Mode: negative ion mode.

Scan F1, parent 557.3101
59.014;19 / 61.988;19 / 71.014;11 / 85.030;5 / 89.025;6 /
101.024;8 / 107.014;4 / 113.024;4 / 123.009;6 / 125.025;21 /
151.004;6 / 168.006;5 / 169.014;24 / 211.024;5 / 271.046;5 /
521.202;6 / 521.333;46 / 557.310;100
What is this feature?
Best ion formula, uncertain: C26H50ClO10-. CE 27.5.
Annotated peaks: 59.014 C2H3O2-; 71.014 C3H3O2-; 85.030 C4H5O2-; 89.025 C3H5O3-; 101.024 C4H5O3-; 113.024 C5H5O3-; 125.025 C6H5O3-; 168.006 C7H4O5-•; 169.014 C7H5O5-; 211.024 C9H7O6-; 521.333 C26H49O10- (loss of HCl); 557.310 C26H50ClO10- precursor

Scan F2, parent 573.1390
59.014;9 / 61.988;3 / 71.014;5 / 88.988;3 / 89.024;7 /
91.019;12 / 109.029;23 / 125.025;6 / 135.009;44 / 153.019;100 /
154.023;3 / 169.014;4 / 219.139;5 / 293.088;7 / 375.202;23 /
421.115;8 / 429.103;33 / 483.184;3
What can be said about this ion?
Tentatively O=C(OCc1ccccc1)c1c(O)cccc1OC1OC(COC2OCC(O)(CO)C2O)C(O)C(O)C1O or a related isomer (C25H30O13, [M+Cl]-). CE 27.5.
Annotated peaks: 59.014 C2H3O2-; 71.014 C3H3O2-; 89.024 C3H5O3-; 109.029 C6H5O2-; 125.025 C6H5O3-; 153.019 C7H5O4-; 169.014 C7H5O5-; 219.139 C14H19O2-; 293.088 C11H17O9-; 421.115 C20H21O10-; 429.103 C18H21O12-
Possible structures for C25H30O13 [M+Cl]- (probability): O=C(OCc1ccccc1)c1c(O)cccc1OC1OC(COC2OCC(O)(CO)C2O)C(O)C(O)C1O: 0.35; O=C(OCc1ccccc1)c1c(O)cccc1OC1OC(CO)C(O)C(O)C1OC1OCC(O)(CO)C1O: 0.06; other: 0.59

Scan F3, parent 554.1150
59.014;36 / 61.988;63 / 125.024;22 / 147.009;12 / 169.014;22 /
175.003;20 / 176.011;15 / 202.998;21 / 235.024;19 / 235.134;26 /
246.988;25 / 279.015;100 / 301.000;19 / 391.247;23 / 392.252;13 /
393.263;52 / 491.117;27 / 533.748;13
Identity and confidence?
Low-mass fragments fit 125.024 C6H5O3-, 59.014 C2H3O2-. No confident formula. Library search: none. CE 27.5.

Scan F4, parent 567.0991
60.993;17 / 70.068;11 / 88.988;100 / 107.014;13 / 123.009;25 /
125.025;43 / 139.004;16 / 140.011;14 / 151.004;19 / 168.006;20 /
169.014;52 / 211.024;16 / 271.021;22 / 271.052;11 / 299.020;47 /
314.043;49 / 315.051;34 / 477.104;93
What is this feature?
Best ion formula, uncertain: C24H23O16-. CE 27.5.
Annotated peaks: 60.993 CHO3-; 88.988 C2HO4-; 125.025 C6H5O3-; 140.011 C6H4O4-•; 168.006 C7H4O5-•; 169.014 C7H5O5-; 211.024 C9H7O6-; 314.043 C16H10O7-•; 315.051 C16H11O7-; 477.104 C22H21O12- (loss of C2H2O4)

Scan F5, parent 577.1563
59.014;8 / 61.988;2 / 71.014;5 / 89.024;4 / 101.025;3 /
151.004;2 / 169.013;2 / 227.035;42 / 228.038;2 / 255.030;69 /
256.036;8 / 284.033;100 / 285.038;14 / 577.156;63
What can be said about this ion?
Tentatively CC1OC(OC2C(Oc3c(-c4ccc(O)cc4)oc4cc(O)cc(O)c4c3=O)OC(C)C(O)C2O)C(O)C(O)C1O or a related isomer (C27H30O14, [M-H]-). Likely class: Flavonoids. CE 27.5.
Annotated peaks: 59.014 C2H3O2-; 71.014 C3H3O2-; 89.024 C3H5O3-; 227.035 C13H7O4-; 284.033 C15H8O6-•; 577.156 C27H29O14- precursor
Possible structures for C27H30O14 [M-H]- (probability): CC1OC(OC2C(Oc3c(-c4ccc(O)cc4)oc4cc(O)cc(O)c4c3=O)OC(C)C(O)C2O)C(O)C(O)C1O: 0.18; other: 0.82

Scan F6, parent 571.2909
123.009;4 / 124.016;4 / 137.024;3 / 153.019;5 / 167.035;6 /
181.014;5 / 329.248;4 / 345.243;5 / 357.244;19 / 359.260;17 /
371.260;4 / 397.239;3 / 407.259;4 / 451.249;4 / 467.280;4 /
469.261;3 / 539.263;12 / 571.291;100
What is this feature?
Best ion formula, uncertain: C32H43O9-. CE 27.5.
Annotated peaks: 124.016 C6H4O3-•; 137.024 C7H5O3-; 153.019 C7H5O4-; 167.035 C8H7O4-; 181.014 C8H5O5-; 345.243 C22H33O3-; 357.244 C23H33O3-; 359.260 C23H35O3-; 371.260 C24H35O3-; 397.239 C25H33O4-; 407.259 C27H35O3-; 451.249 C28H35O5-; 467.280 C29H39O5-; 469.261 C28H37O6-; 571.291 C32H43O9- precursor

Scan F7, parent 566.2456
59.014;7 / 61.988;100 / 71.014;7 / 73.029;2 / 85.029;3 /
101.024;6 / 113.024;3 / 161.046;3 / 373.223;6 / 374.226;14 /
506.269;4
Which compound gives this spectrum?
Low-mass fragments fit 101.024 C4H5O3-, 71.014 C3H3O2-, 59.014 C2H3O2-. Formula candidates: C28H42NO7P2- (97% of fragment height). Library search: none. CE 27.5.

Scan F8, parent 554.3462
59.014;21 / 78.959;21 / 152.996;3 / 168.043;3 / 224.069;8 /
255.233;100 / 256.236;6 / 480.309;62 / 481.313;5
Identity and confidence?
Likely the lipid LPC 16:0 (C24H50NO7P, [M+CH3COO]-). CE 27.5.
Annotated peaks: 59.014 C2H3O2-; 78.959 O3P-; 224.069 C7H15NO5P-; 255.233 C16H31O2-; 480.309 C23H47NO7P- (loss of C3H6O2)

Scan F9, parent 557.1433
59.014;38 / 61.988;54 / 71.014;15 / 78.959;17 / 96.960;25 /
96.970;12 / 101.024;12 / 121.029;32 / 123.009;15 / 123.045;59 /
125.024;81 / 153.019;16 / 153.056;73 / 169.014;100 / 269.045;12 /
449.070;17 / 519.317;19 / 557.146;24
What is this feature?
Best ion formula, uncertain: C25H30ClO12-. CE 27.5.
Annotated peaks: 59.014 C2H3O2-; 71.014 C3H3O2-; 78.959 CClO2-; 96.970 CH2ClO3-; 101.024 C4H5O3-; 121.029 C7H5O2-; 123.045 C7H7O2-; 125.024 C6H5O3-; 153.019 C7H5O4-; 153.056 C8H9O3-; 169.014 C7H5O5-; 269.045 C15H9O5-; 557.146 C25H30ClO12- precursor

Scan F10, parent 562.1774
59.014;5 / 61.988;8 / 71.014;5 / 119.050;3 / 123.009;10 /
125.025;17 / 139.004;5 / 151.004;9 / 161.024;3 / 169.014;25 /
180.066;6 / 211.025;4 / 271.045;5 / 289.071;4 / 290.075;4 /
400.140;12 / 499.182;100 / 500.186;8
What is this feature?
Low-mass fragments fit 125.025 C6H5O3-, 71.014 C3H3O2-, 59.014 C2H3O2-. No confident formula. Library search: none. CE 27.5.

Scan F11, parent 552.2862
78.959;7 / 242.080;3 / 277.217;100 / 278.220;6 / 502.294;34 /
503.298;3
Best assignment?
A weak lead: LPC 18:3, C26H48NO7P, [M+Cl]-. CE 27.5.
Annotated peaks: 277.217 C18H29O2-

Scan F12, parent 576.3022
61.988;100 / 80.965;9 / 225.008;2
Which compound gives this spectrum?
Formula candidates: C31H46NO7S- (100% of fragment height). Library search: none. CE 27.5.

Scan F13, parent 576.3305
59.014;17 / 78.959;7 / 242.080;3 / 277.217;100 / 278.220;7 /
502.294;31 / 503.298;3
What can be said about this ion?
Likely formula C26H48NO7P ([M+CH3COO]-, ion C28H51NO9P-). Likely class: Glycerophospholipids. CE 27.5.
Annotated peaks: 59.014 C2H3O2-; 78.959 O3P-; 277.217 C18H29O2-; 502.294 C25H45NO7P- (loss of C3H6O2)

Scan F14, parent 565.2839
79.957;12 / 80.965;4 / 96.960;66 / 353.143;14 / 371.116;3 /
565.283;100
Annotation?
Formula candidates: C30H45O8S- (89% of fragment height). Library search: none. CE 27.5.

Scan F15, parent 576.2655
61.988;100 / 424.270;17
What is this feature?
Formula candidates: C26H42NO13- (89% of fragment height); C30H44NO6P2- (100% of fragment height). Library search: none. CE 27.5.

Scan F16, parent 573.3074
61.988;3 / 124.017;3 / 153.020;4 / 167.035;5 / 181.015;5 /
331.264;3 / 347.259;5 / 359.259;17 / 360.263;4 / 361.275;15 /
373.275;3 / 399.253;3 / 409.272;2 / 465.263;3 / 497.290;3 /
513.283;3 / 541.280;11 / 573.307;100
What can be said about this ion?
Best ion formula, uncertain: C32H45O9-. CE 27.5.
Annotated peaks: 124.017 C6H4O3-•; 153.020 C7H5O4-; 167.035 C8H7O4-; 181.015 C8H5O5-; 331.264 C22H35O2-; 347.259 C22H35O3-; 359.259 C23H35O3-; 361.275 C23H37O3-; 373.275 C24H37O3-; 541.280 C31H41O8- (loss of CH4O); 573.307 C32H45O9- precursor

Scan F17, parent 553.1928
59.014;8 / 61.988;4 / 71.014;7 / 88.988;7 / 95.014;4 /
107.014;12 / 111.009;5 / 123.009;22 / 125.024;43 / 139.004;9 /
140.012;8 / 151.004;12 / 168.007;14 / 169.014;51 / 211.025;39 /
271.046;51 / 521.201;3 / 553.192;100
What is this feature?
Tentatively CC(C=CC1(O)C2(C)COC1(C)CC(=O)C2)OC1OC(COC(=O)c2cc(O)c(O)c(O)c2)C(O)C(O)C1O or a related isomer (C26H34O13, [M-H]-). CE 27.5.
Annotated peaks: 59.014 C2H3O2-; 71.014 C3H3O2-; 88.988 C2HO4-; 95.014 C5H3O2-; 111.009 C5H3O3-; 125.024 C6H5O3-; 140.012 C6H4O4-•; 168.007 C7H4O5-•; 169.014 C7H5O5-; 211.025 C9H7O6-; 271.046 C11H11O8-; 553.192 C26H33O13- precursor
Possible structures for C26H34O13 [M-H]- (probability): CC(C=CC1(O)C2(C)COC1(C)CC(=O)C2)OC1OC(COC(=O)c2cc(O)c(O)c(O)c2)C(O)C(O)C1O: 0.34; other: 0.66

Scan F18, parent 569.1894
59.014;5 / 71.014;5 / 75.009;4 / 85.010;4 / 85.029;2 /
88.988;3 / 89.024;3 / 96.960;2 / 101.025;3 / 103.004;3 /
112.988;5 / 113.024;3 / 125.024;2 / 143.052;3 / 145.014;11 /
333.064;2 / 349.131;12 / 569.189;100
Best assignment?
Low-mass fragments fit 145.014 C5H5O5-, 125.024 C6H5O3-, 103.004 C3H3O4-, 101.025 C4H5O3-, 89.024 C3H5O3-, 85.029 C4H5O2-, 75.009 C2H3O3-, 71.014 C3H3O2-, 59.014 C2H3O2-. Commonly read as 89.024 (lactate), though other structures fit. No confident formula. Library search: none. CE 27.5.

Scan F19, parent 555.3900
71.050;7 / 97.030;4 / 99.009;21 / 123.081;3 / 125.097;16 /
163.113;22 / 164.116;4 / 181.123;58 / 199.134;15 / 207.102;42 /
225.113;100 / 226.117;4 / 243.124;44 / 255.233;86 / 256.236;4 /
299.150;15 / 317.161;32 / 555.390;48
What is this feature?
Best ion formula, uncertain: C31H55O8-. CE 27.5.
Annotated peaks: 71.050 C4H7O-; 97.030 C5H5O2-; 99.009 C4H3O3-; 125.097 C8H13O-; 163.113 C11H15O-; 181.123 C11H17O2-; 199.134 C11H19O3-; 207.102 C12H15O3-; 225.113 C12H17O4-; 243.124 C12H19O5-; 255.233 C16H31O2-; 299.150 C15H23O6-; 317.161 C15H25O7-; 555.390 C31H55O8- precursor

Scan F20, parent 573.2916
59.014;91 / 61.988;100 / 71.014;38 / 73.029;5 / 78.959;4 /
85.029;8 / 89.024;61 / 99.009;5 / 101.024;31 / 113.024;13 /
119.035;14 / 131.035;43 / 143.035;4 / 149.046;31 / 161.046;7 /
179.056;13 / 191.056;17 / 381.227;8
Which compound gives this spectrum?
The ion is C28H45O12-. Likely class: Prenol lipids. CE 27.5.
Annotated peaks: 59.014 C2H3O2-; 71.014 C3H3O2-; 73.029 C3H5O2-; 85.029 C4H5O2-; 89.024 C3H5O3-; 99.009 C4H3O3-; 101.024 C4H5O3-; 113.024 C5H5O3-; 119.035 C4H7O4-; 131.035 C5H7O4-; 143.035 C6H7O4-; 149.046 C5H9O5-; 161.046 C6H9O5-; 179.056 C6H11O6-; 191.056 C7H11O6-

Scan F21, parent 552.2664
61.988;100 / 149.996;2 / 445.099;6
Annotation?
Formula candidates: C24H42NO13- (86% of fragment height). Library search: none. CE 27.5.

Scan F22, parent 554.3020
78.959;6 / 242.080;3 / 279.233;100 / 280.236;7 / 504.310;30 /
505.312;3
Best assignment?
Likely the lipid LPC 18:2 (C26H50NO7P, [M+Cl]-). CE 27.5.
Annotated peaks: 279.233 C18H31O2-

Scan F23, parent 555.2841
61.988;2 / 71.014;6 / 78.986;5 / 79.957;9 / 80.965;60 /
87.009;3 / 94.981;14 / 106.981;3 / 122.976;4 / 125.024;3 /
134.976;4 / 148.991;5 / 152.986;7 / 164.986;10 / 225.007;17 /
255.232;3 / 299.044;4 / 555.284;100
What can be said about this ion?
A weak lead: SQMG 16:0, C25H48O11S, [M-H]-. CE 27.5.
Annotated peaks: 71.014 C3H3O2-; 78.986 CH3O2S-; 80.965 HO3S-; 87.009 C3H3O3-; 94.981 CH3O3S-; 106.981 C2H3O3S-; 122.976 C2H3O4S-; 125.024 C6H5O3-; 134.976 C3H3O4S-; 148.991 C4H5O4S-; 152.986 C3H5O5S-; 164.986 C4H5O5S-; 225.007 C6H9O7S-; 299.044 C9H15O9S-; 555.284 C25H47O11S- precursor

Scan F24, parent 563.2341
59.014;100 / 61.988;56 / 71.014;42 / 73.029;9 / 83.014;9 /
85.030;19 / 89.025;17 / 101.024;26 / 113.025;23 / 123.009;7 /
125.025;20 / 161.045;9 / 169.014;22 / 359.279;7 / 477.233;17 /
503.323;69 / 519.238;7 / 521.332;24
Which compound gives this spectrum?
Best ion formula, uncertain: C25H39O14-. CE 27.5.
Annotated peaks: 59.014 C2H3O2-; 71.014 C3H3O2-; 73.029 C3H5O2-; 83.014 C4H3O2-; 85.030 C4H5O2-; 89.025 C3H5O3-; 101.024 C4H5O3-; 113.025 C5H5O3-; 125.025 C6H5O3-; 161.045 C6H9O5-; 169.014 C7H5O5-

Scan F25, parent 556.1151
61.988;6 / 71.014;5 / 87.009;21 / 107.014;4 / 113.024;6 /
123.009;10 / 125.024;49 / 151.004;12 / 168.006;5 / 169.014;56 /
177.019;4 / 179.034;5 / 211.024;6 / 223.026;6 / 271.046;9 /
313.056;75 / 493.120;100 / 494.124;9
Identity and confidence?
Low-mass fragments fit 125.024 C6H5O3-, 113.024 C5H5O3-, 87.009 C3H3O3-, 71.014 C3H3O2-. No confident formula. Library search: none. CE 27.5.

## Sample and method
Organism listed for the study: Toxicodendron succedaneum
MS platform: Q Exactive
Data set: Reference metabolome of Toxicodendron succedaneum, several tissues, redundant spectra removed
